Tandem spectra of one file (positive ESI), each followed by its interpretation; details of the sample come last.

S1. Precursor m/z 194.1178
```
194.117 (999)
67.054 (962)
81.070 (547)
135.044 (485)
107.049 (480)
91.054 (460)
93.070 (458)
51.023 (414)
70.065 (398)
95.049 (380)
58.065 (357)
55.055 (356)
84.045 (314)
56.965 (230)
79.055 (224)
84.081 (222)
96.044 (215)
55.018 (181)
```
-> Tentative composition C11H16NO2+. Confidence 0.76. Retention 0.8 min.
Peak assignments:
- m/z 51.023 C4H3+ loss of C7H13NO2
- m/z 55.018 C3H3O+ loss of C8H13NO
- m/z 55.055 C4H7+ loss of C7H9NO2
- m/z 58.065 C3H8N+ loss of C8H8O2
- m/z 67.054 C5H7+ loss of C6H9NO2
- m/z 70.065 C4H8N+ loss of C7H8O2
- m/z 79.055 C6H7+ loss of C5H9NO2
- m/z 81.070 C6H9+ loss of C5H7NO2
- m/z 84.045 C4H6NO+ loss of C7H10O
- m/z 84.081 C5H10N+ loss of C6H6O2
- m/z 91.054 C7H7+ loss of C4H9NO2
- m/z 93.070 C7H9+ loss of C4H7NO2
- m/z 95.049 C6H7O+ loss of C5H9NO
- m/z 96.044 C5H6NO+ loss of C6H10O
- m/z 107.049 C7H7O+ loss of C4H9NO
- m/z 135.044 C8H7O2+ loss of C3H9N
- m/z 194.117 C11H16NO2+ precursor

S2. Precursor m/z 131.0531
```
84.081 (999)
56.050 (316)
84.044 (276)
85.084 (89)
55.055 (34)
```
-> The ion is C5H8NO3+. The selected precursor is its M+1 isotope peak. Retention 1.5 min.

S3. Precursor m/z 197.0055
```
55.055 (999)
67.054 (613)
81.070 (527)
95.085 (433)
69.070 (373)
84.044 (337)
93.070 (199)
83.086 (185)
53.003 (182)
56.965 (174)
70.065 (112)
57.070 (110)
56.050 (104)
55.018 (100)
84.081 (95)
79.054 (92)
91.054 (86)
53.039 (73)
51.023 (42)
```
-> By mass alone: 55.018 C3H3O+. Retention 1.7 min.

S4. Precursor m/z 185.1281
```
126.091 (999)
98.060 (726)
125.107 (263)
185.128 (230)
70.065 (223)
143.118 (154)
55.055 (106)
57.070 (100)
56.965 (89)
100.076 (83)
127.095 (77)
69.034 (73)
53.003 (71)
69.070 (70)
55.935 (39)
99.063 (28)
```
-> Likely N-[3-(2-oxopyrrolidin-1-yl)propyl]acetamide, CC(=O)NCCCN1CCCC1=O (C9H16N2O2, [M+H]+). Likely class: Pyrrolidines. Confidence 0.76. Retention 4.1 min.
Peak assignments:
- m/z 53.003 C3HO+ loss of C6H16N2O
- m/z 55.055 C4H7+ loss of C5H10N2O2
- m/z 57.070 C4H9+ loss of C5H8N2O2
- m/z 69.034 C4H5O+ loss of C5H12N2O
- m/z 69.070 C5H9+ loss of C4H8N2O2
- m/z 70.065 C4H8N+ pyrrolinium (proline/pyrrolidine immonium)
- m/z 98.060 C5H8NO+ loss of C4H9NO
- m/z 100.076 C5H10NO+ loss of C4H7NO
- m/z 125.107 C7H13N2+ loss of C2H4O2
- m/z 126.091 C7H12NO+ from *CCCN1CCCC1=O
- m/z 143.118 C7H15N2O+ loss of C2H2O
- m/z 185.128 C9H17N2O2+ precursor
Possible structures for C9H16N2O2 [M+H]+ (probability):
- 0.76 N-[3-(2-oxopyrrolidin-1-yl)propyl]acetamide, CC(=O)NCCCN1CCCC1=O
- 0.24 not listed

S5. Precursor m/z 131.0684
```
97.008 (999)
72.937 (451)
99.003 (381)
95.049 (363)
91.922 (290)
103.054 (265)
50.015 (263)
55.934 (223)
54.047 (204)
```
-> No confident match or formula. Retention 8.0 min.

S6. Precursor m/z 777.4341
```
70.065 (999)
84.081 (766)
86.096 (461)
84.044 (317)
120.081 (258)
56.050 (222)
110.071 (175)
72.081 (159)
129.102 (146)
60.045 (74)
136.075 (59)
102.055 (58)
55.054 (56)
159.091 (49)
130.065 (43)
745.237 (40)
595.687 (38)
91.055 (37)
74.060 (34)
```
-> By mass alone: 136.075 C8H10NO+, 129.102 C6H13N2O+, 120.081 C8H10N+, 110.071 C5H8N3+, 102.055 C4H8NO2+, 86.096 C5H12N+, 84.081 C5H10N+, 84.044 C4H6NO+, 72.081 C4H10N+, 70.065 C4H8N+, 60.045 C2H6NO+, 56.050 C3H6N+, 55.054 C4H7+. Commonly read as 120.081 (phenylalanine immonium), 110.071 (histidine immonium), 86.096 (leucine or isoleucine immonium), though other structures fit. Retention 9.0 min.

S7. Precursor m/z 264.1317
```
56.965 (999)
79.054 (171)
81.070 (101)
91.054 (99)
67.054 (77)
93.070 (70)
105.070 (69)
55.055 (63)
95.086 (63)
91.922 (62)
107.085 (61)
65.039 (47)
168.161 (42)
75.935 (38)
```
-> By mass alone: 107.085 C8H11+, 105.070 C8H9+, 95.086 C7H11+, 93.070 C7H9+, 91.054 C7H7+, 81.070 C6H9+, 79.054 C6H7+, 67.054 C5H7+, 55.055 C4H7+. Retention 10.3 min.

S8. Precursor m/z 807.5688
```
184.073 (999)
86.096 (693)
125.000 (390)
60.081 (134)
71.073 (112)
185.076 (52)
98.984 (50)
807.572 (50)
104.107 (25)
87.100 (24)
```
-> Likely the lipid PC 38:6 (C46H80NO8P, [M+H]+). The selected precursor is its M+1 isotope peak. Confidence 0.75. Retention 11.8 min.

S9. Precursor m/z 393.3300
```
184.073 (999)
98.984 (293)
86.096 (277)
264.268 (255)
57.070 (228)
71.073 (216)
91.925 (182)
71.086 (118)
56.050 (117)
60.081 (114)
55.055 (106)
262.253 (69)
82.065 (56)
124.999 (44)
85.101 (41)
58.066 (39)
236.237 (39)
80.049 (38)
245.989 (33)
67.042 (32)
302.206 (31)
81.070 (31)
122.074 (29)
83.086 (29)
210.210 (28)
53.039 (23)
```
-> By mass alone: 86.096 C5H12N+, 82.065 C5H8N+, 71.086 C5H11+, 60.081 C3H10N+, 57.070 C4H9+, 56.050 C3H6N+, 55.055 C4H7+. Retention 14.6 min.

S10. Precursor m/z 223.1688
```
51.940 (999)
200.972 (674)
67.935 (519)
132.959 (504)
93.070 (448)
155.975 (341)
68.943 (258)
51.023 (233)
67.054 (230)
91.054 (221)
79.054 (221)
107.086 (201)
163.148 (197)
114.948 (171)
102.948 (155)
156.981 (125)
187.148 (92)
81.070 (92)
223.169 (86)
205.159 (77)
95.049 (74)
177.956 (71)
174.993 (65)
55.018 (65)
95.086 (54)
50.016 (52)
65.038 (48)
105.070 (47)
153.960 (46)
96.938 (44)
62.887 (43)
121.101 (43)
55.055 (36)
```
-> Likely formula C14H22O2 ([M+H]+, ion C14H23O2+). Much of the strong signal is not assigned to this ion. Retention 15.5 min.

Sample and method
Sample origin: Homo sapiens
Acquired on: Q Exactive
Sample: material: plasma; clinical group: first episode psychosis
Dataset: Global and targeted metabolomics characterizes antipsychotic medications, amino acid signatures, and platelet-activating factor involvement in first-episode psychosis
